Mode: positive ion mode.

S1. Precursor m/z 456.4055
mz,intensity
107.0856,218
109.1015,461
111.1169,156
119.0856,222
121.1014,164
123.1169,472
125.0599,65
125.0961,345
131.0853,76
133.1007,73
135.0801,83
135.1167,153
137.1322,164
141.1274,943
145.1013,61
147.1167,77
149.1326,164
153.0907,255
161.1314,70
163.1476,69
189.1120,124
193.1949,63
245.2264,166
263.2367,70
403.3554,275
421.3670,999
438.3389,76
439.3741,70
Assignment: Small ions: 163.1476 C12H19+, 149.1326 C11H17+, 147.1167 C11H15+, 145.1013 C11H13+, 141.1274 C9H17O+, 137.1322 C10H17+, 135.1167 C10H15+, 135.0801 C9H11O+, 133.1007 C10H13+, 131.0853 C10H11+, 125.0961 C8H13O+, 125.0599 C7H9O2+, 123.1169 C9H15+, 121.1014 C9H13+, 119.0856 C9H11+, 111.1169 C8H15+, 109.1015 C8H13+, 107.0856 C8H11+. Retention 448 s.

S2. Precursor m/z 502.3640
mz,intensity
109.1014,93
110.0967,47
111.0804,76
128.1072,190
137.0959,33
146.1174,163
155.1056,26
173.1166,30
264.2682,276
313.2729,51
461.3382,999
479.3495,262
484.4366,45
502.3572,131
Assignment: Small ions: 146.1174 C7H16NO2+, 128.1072 C7H14NO+, 111.0804 C7H11O+, 109.1014 C8H13+. Retention 450 s.

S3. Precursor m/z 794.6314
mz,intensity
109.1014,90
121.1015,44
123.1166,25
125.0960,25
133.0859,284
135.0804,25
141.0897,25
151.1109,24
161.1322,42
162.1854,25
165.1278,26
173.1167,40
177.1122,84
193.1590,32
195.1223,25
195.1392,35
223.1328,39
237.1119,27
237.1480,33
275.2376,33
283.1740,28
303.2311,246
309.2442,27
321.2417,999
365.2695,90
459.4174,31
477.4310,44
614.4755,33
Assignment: Small ions: 133.0859 C6H13O3+, 109.1014 C8H13+. Retention 453 s.

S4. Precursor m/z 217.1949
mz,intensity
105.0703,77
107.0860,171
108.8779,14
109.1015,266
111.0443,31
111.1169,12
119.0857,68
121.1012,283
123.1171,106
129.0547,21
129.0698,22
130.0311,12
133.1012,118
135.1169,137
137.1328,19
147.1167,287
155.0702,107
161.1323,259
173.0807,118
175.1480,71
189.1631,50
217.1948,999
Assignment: The ion at 109.1015 would be the monomer if this is a proton-bound dimer. Small ions: 161.1323 C12H17+, 147.1167 C11H15+, 137.1328 C10H17+, 135.1169 C10H15+, 133.1012 C10H13+, 123.1171 C9H15+, 121.1012 C9H13+, 119.0857 C9H11+, 109.1015 C8H13+, 107.0860 C8H11+, 105.0703 C8H9+. Retention 456 s.

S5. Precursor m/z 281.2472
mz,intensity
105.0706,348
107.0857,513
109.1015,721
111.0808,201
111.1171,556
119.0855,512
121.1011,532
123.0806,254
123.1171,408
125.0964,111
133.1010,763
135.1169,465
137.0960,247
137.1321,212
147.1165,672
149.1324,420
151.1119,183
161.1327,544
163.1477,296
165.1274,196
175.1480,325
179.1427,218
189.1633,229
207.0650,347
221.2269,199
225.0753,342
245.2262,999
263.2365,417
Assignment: Small ions: 165.1274 C11H17O+, 163.1477 C12H19+, 151.1119 C10H15O+, 149.1324 C11H17+, 137.1321 C10H17+, 137.0960 C9H13O+, 135.1169 C10H15+, 125.0964 C8H13O+, 123.1171 C9H15+, 123.0806 C8H11O+, 121.1011 C9H13+, 111.1171 C8H15+, 111.0808 C7H11O+, 109.1015 C8H13+, 107.0857 C8H11+. Retention 467 s.

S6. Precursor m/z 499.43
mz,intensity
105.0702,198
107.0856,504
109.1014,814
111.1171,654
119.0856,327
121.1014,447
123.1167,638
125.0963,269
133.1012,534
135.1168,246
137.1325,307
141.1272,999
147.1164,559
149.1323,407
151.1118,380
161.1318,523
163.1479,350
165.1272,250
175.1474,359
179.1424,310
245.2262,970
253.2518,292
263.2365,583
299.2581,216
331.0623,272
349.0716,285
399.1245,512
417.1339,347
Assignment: Small ions: 165.1272 C11H17O+, 163.1479 C12H19+, 161.1318 C12H17+, 151.1118 C10H15O+, 149.1323 C11H17+, 147.1164 C11H15+, 141.1272 C9H17O+, 137.1325 C10H17+, 135.1168 C10H15+, 133.1012 C10H13+, 125.0963 C8H13O+, 123.1167 C9H15+, 121.1014 C9H13+, 119.0856 C9H11+, 111.1171 C8H15+, 109.1014 C8H13+, 107.0856 C8H11+, 105.0702 C8H9+. Retention 470 s.

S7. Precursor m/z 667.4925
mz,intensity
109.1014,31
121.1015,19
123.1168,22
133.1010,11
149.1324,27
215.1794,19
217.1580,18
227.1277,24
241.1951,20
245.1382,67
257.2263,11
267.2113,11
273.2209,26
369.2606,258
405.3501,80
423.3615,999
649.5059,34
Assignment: No confident match or formula. Retention 476 s.

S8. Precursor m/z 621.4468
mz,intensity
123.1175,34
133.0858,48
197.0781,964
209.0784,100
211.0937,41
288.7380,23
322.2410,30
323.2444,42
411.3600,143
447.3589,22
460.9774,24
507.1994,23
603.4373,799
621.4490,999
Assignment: Small ions: 133.0858 C6H13O3+. Retention 480 s.

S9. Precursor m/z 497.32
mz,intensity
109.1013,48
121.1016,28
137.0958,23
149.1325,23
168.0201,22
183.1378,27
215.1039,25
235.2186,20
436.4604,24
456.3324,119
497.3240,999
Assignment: Small ions: 149.1325 C11H17+, 137.0958 C9H13O+, 121.1016 C9H13+, 109.1013 C8H13+. Retention 481 s.

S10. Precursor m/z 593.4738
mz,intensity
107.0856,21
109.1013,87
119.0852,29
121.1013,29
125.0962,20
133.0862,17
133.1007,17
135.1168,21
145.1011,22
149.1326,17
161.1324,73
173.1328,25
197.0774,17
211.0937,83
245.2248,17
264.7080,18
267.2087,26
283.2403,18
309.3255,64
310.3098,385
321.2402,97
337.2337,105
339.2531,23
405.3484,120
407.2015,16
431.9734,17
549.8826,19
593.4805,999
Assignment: Small ions: 173.1328 C13H17+, 161.1324 C12H17+, 145.1011 C11H13+, 135.1168 C10H15+, 125.0962 C8H13O+, 121.1013 C9H13+, 119.0852 C9H11+, 109.1013 C8H13+, 107.0856 C8H11+. Retention 488 s.

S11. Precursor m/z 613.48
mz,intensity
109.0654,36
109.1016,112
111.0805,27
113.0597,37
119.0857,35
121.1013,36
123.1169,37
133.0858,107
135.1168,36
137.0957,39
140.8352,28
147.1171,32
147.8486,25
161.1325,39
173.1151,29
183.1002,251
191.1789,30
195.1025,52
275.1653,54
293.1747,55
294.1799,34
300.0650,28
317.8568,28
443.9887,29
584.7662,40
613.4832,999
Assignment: Small ions: 161.1325 C12H17+, 147.1171 C11H15+, 137.0957 C9H13O+, 135.1168 C10H15+, 133.0858 C6H13O3+, 123.1169 C9H15+, 121.1013 C9H13+, 119.0857 C9H11+, 113.0597 C6H9O2+, 111.0805 C7H11O+, 109.1016 C8H13+. Retention 489 s.

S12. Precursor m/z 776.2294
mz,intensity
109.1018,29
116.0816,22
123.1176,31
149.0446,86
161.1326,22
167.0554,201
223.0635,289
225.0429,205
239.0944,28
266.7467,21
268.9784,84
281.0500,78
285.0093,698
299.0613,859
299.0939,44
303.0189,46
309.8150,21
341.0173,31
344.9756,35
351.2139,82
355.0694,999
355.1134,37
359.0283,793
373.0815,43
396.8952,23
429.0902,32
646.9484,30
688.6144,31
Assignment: Reads as siloxane background ion. Retention 496 s.

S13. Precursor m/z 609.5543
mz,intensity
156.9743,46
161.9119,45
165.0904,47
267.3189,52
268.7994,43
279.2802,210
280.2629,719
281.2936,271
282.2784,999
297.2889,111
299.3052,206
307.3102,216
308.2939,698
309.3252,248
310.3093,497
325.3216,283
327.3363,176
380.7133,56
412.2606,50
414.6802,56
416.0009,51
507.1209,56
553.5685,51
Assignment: Not annotated. Retention 513 s.

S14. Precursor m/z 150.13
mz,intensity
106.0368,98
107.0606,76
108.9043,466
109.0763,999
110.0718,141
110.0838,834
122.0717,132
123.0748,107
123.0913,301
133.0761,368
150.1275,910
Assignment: Unassigned. Retention 556 s.

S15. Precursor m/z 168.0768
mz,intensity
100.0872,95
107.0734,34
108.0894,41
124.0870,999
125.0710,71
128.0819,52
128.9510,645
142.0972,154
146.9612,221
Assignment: Small ions: 128.0819 C5H10N3O+, 125.0710 C6H9N2O+, 124.0870 C6H10N3+. Retention 651 s.

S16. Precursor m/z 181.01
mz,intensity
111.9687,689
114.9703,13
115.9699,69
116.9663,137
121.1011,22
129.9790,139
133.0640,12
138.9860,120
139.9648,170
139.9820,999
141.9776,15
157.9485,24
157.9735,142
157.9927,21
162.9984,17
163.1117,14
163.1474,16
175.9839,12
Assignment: Reads as inorganic or metal-containing ion. Retention 720 s.

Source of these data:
The study covers: Homo sapiens, Felis catus
Instrument: qExactive
Sample: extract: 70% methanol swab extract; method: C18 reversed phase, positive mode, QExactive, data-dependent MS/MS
Study: Fermentation Festival Samples GNPS
Keywords: Fermentation
MassIVE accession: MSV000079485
